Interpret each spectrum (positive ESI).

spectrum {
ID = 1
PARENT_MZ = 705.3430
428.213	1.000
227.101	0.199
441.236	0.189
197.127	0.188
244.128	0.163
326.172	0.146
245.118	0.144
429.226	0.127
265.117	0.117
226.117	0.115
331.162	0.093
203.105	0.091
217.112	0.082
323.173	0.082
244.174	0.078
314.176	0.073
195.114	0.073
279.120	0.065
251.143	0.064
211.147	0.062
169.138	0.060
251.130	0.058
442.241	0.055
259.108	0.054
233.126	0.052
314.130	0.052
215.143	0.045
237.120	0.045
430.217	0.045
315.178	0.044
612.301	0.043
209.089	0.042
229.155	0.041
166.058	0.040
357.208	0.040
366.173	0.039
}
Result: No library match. No formula scored well. Retention 3.0 min.

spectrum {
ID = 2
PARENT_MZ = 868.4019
522.218	1.000
324.154	0.591
670.337	0.538
635.307	0.346
523.225	0.292
671.340	0.288
437.239	0.270
296.126	0.193
393.173	0.162
296.159	0.159
551.279	0.151
230.114	0.141
851.393	0.134
347.192	0.130
494.229	0.109
636.308	0.108
325.158	0.102
409.246	0.102
607.306	0.096
329.180	0.091
278.113	0.088
330.166	0.080
672.342	0.079
227.101	0.076
850.397	0.073 [C37H56N9O14+]
234.110	0.068
868.408	0.056 [C37H58N9O15+ precursor]
653.304	0.055
608.307	0.054
438.244	0.052
524.220	0.052
340.190	0.052
297.126	0.048
749.363	0.047
573.294	0.045
216.104	0.044
}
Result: Ion formula probably C37H58N9O15+. (p = 0.79). Retention 3.0 min.

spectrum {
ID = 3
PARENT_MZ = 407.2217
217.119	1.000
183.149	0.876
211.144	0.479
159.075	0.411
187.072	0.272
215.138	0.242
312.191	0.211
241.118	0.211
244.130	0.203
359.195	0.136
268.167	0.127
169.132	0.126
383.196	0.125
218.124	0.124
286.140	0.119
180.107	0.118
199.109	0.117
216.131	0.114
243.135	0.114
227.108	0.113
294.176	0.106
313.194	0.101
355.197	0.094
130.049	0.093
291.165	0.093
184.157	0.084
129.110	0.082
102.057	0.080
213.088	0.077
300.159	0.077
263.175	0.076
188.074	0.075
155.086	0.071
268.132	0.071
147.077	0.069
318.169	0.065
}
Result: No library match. Tentative formulas, best first: C18H35N2O6S+, score 0.10. Retention 3.0 min.

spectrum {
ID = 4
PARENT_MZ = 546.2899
233.129	1.000 [C13H17N2O2+]
261.124	0.473
143.117	0.179 [C7H15N2O+]
234.132	0.164
116.070	0.140 [C5H10NO2+]
279.134	0.135 [C14H19N2O4+]
376.186	0.128
136.075	0.119 [C8H10NO+]
171.111	0.070
215.139	0.063 [C10H19N2O3+]
197.092	0.055 [C9H13N2O3+]
268.167	0.055
227.101	0.050
173.129	0.047 [C8H17N2O2+]
102.054	0.045 [C4H8NO2+]
280.141	0.045
262.125	0.045
183.148	0.041
211.142	0.035
}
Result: [M+H]+ of C27H39N5O7; a weak lead is CC(N)C(=O)NC(C(=O)N1CCCC1C(=O)NC(Cc1ccc(O)cc1)C(=O)N1CCCC1C(=O)O)C(C)C or something close to it. Likely class: Polypeptides. (p = 0.62). Retention 3.0 min.
Possible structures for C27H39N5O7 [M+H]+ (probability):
- CC(N)C(=O)NC(C(=O)N1CCCC1C(=O)NC(Cc1ccc(O)cc1)C(=O)N1CCCC1C(=O)O)C(C)C, p=62%
- something else, p=38%

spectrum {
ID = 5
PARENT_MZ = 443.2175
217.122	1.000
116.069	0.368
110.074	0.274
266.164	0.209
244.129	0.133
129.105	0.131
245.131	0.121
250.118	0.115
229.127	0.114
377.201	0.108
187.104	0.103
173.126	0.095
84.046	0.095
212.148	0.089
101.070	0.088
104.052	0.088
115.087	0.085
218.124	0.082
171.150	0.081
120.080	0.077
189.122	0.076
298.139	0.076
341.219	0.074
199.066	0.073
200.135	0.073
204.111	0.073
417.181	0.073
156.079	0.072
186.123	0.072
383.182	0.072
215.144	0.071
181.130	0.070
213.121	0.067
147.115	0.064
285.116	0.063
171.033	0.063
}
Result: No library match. No formula scored well. Fragments with one fitting formula: 116.069 C5H10NO2+, 115.087 C5H11N2O+, 101.070 C4H9N2O+, 84.046 C4H6NO+. Retention 3.0 min.

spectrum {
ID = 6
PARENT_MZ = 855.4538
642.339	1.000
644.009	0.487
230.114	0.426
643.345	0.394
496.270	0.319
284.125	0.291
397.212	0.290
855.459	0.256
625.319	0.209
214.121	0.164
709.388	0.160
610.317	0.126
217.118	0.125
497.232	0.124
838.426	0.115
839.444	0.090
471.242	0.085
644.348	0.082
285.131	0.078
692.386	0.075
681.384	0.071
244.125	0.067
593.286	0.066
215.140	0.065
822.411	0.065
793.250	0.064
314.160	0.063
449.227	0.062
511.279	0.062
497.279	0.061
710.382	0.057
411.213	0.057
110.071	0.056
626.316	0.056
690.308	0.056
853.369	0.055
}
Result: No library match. No formula scored well. Mass differences fit NH3 to 838.426, C6H10O4 to 709.388. Retention 3.0 min.

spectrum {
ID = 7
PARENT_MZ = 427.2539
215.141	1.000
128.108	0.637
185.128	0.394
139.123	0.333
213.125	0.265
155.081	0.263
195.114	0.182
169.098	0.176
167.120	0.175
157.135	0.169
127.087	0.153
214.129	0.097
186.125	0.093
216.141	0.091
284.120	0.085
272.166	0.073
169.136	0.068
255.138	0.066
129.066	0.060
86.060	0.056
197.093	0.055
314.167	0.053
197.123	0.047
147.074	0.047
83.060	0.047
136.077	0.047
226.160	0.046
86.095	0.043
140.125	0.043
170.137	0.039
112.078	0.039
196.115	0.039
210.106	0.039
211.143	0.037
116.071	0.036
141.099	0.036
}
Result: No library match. No formula scored well. Fragments with one fitting formula: 167.120 C9H15N2O+, 86.060 C4H8NO+. Retention 3.0 min.

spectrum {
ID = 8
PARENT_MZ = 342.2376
229.156	1.000
183.151	0.195 [C10H19N2O+]
166.095	0.183
86.096	0.158 [C5H12N+]
142.125	0.112
132.101	0.083 [C6H14NO2+]
147.090	0.076
326.141	0.076
209.038	0.073
100.076	0.072 [C5H10NO+]
133.104	0.068
211.137	0.068
148.039	0.067 [C8H6NO2+]
147.113	0.066 [C6H15N2O2+]
186.139	0.066
151.079	0.065
230.158	0.062
200.036	0.062
91.056	0.061
138.090	0.061 [C8H12NO+]
164.084	0.060
183.109	0.060
154.050	0.059 [C7H8NO3+]
162.125	0.059
179.123	0.059
215.143	0.059 [C15H19O+]
116.052	0.058
183.091	0.058 [C12H11N2+]
185.098	0.058
110.073	0.057
113.007	0.057
174.044	0.057
205.052	0.056
199.145	0.055 [C10H19N2O2+]
199.179	0.054 [C11H23N2O+]
120.077	0.054 [C3H10N3O2+]
}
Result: C17H32N3O4+; most likely C17H31N3O4 as [M+H]+. No structure assigned. (p = 0.79). Retention 3.0 min.
Possible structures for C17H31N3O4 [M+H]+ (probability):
- diprotin A, CCC(C)C(N)C(=O)N1CCCC1C(=O)NC(C(=O)O)C(C)CC, p=19%
- something else, p=81%

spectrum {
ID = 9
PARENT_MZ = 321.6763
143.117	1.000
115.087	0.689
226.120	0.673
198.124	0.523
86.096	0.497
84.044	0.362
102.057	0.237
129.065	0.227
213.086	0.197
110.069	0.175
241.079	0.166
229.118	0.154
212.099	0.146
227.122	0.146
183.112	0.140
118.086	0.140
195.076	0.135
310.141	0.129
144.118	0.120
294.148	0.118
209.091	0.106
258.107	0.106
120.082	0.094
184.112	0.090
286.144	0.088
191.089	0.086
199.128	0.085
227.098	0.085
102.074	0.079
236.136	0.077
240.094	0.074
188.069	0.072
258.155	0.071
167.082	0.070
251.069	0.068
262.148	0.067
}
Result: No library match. No formula scored well. Fragments with one fitting formula: 118.086 C5H12NO2+, 115.087 C5H11N2O+, 102.057 C4H8NO2+, 86.096 C5H12N+. Possible markers: 86.096 (leucine or isoleucine immonium). Retention 3.0 min.

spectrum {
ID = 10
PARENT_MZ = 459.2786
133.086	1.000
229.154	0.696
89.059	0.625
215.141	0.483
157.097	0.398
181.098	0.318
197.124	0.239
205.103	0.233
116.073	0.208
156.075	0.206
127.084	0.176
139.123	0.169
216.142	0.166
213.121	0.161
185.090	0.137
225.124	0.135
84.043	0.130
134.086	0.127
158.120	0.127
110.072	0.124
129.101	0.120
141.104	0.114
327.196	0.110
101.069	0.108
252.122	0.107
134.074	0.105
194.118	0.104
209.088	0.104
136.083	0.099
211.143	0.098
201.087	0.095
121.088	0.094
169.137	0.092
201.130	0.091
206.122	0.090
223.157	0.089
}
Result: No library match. No formula scored well. Fragments with one fitting formula: 141.104 C7H13N2O+, 89.059 C4H9O2+. Possible markers: 89.059 (polyethylene glycol unit). Retention 3.1 min.

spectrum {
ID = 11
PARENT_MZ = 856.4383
643.331	1.000
397.207	0.336
284.124	0.288
644.332	0.285
856.440	0.273 [C37H62N9O14+ precursor]
496.277	0.175
610.317	0.092
709.387	0.092
497.232	0.090
369.210	0.089
398.209	0.077
645.339	0.065
285.125	0.062
230.112	0.059
186.123	0.053 [C8H16N3O2+]
497.272	0.046
214.118	0.044
611.319	0.044
625.320	0.037
710.390	0.037
468.284	0.032
}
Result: C37H62N9O14+; most likely C37H61N9O14 as [M+H]+. No structure assigned. Likely class: Carboxylic acids and derivatives. (p = 0.84). Retention 3.1 min.
Possible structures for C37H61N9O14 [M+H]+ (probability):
- CCC(C)C(NC(=O)C(CCC(=O)O)NC(=O)CNC(=O)C1CCCN1C(=O)C(NC(=O)C(N)CC(N)=O)C(C)C)C(=O)NC(C(=O)NC(CCC(=O)O)C(=O)O)C(C)C (in silico), p=7%
- CC(C)CC(NC(=O)C(CCC(=O)O)NC(=O)CNC(=O)C1CCCN1C(=O)C(NC(=O)C(N)CC(N)=O)C(C)C)C(=O)NC(C(=O)NC(CCC(=O)O)C(=O)O)C(C)C (in silico), p=4%
- something else, p=89%

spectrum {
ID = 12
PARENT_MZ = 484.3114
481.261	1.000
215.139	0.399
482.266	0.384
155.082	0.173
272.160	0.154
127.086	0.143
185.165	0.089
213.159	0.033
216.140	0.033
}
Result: C23H42N5O6+; most likely C23H41N5O6 as [M+H]+. No structure assigned. Much of the strong signal is not assigned to this ion. Retention 3.1 min.

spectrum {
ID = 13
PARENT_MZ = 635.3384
314.171	1.000
217.117	0.329
229.154	0.143 [C11H21N2O3+]
315.173	0.140
211.144	0.076 [C11H19N2O2+]
327.093	0.062
419.228	0.061
218.119	0.061
183.147	0.060
391.229	0.059
244.128	0.057 [C10H18N3O4+]
355.093	0.057
297.092	0.056
147.080	0.055 [C10H11O+]
294.183	0.051
268.163	0.047
86.095	0.045 [C5H12N+]
296.157	0.043
345.112	0.042
245.115	0.038
129.103	0.036
297.163	0.036
337.083	0.031
199.109	0.031
169.133	0.031
227.100	0.030
}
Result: Ion formula probably C30H47N6O9+. (p = 0.66). Retention 3.1 min.

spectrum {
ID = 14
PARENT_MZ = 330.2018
128.107	1.000 [C7H14NO+]
86.096	0.223 [C5H12N+]
118.085	0.157 [C5H12NO2+]
129.108	0.122
185.127	0.116 [C9H17N2O2+]
100.113	0.115 [C6H14N+]
110.094	0.105
171.113	0.093 [C8H15N2O2+]
139.122	0.069 [C8H15N2+]
157.099	0.067 [C7H13N2O2+]
108.079	0.064 [C7H10N+]
155.082	0.062 [C7H11N2O2+]
83.060	0.056 [C4H7N2+]
110.074	0.052
108.055	0.051 [C5H6N3+]
91.052	0.050 [C2H7N2O2+]
87.097	0.044
136.075	0.042 [C8H10NO+]
157.134	0.041 [C8H17N2O+]
172.111	0.040
217.117	0.040
120.080	0.039
154.062	0.039
181.092	0.037
99.071	0.036
150.129	0.036
126.085	0.036
178.975	0.035
131.050	0.033
149.115	0.033
153.051	0.032
115.087	0.031
100.068	0.031
214.021	0.031
146.064	0.031
162.054	0.031
}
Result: Ion formula probably C15H28N3O5+. The call may need more than this one scan. (p = 0.59). Retention 3.1 min.

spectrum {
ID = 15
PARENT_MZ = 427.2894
215.139	1.000 [C10H19N2O3+]
185.166	0.196 [C10H21N2O+]
155.081	0.161 [C7H11N2O2+]
216.143	0.137
284.124	0.113 [C12H18N3O5+]
186.124	0.088 [C8H16N3O2+]
127.088	0.064 [C6H11N2O+]
139.124	0.062 [C8H15N2+]
169.133	0.057 [C9H17N2O+]
86.097	0.057 [C5H12N+]
229.154	0.055 [C11H21N2O3+]
128.107	0.049 [C7H14NO+]
195.111	0.046 [C10H15N2O2+]
129.106	0.044
167.116	0.041 [C4H15N4O3+]
141.101	0.039
256.129	0.039
197.128	0.033
244.165	0.033
213.161	0.032
}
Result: C21H39N4O5+; most likely C21H38N4O5 as [M+H]+. No structure assigned. Likely class: Polypeptides. (p = 0.86). Retention 3.1 min.
Possible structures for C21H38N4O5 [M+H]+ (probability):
- CC(C)CC(NC(=O)C(N)C(C)C)C(=O)N1CCCC1C(=O)NC(C(=O)O)C(C)C, p=17%
- CCC(C)C(NC(=O)C(N)C(C)C)C(=O)N1CCCC1C(=O)NC(C(=O)O)C(C)C (in silico), p=9%
- something else, p=74%

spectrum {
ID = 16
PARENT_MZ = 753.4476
345.176	1.000
541.297	0.496
229.152	0.383
226.117	0.209
244.127	0.203
346.178	0.183
310.211	0.183
753.451	0.138 [C35H61N8O10+ precursor]
227.121	0.137
314.175	0.119
230.111	0.117
542.307	0.116
198.123	0.105 [C9H16N3O2+]
622.016	0.097
215.138	0.094
523.291	0.093
248.121	0.089 [C16H14N3+]
440.245	0.089
409.212	0.084
217.116	0.082
155.082	0.079 [C7H11N2O2+]
136.077	0.078 [C8H10NO+]
211.144	0.074 [C11H19N2O2+]
169.136	0.074
253.121	0.070
245.130	0.069
197.130	0.067 [C10H17N2O2+]
500.720	0.067
290.138	0.066
331.164	0.066
230.158	0.064
213.165	0.062 [C16H21+]
231.095	0.061
318.141	0.060
213.085	0.059
270.147	0.059
}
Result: Ion formula probably C35H61N8O10+. A better scan would help confirm this. (p = 0.74). Retention 3.1 min.

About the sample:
Acquired on: maXis
Setting: bioreactor
Time: 12 h
Dataset: Bile Acid Bioreactor Samples
